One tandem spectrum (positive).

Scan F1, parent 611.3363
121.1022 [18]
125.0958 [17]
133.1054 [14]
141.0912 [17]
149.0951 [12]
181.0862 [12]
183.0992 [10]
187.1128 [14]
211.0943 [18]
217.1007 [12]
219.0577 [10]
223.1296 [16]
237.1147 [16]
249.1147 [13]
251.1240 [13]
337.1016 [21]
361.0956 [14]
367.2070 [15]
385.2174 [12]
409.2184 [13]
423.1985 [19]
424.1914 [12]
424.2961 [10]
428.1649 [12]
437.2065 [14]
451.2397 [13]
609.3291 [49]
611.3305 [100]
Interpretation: Fragments with one fitting formula: 121.1022 C9H13+. Observed at 321 s.

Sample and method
Species: Homo sapiens
Instrument: maXis
Study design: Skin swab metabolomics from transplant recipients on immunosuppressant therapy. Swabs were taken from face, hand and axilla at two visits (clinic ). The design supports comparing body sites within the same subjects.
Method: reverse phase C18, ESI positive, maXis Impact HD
Treatment: immunosuppressant therapy after organ transplant
Side: Left
Clinical group: transplant recipients, chronic illness
Extract: methanol 100%
Material: hand skin swab
Time: clinic visit
Data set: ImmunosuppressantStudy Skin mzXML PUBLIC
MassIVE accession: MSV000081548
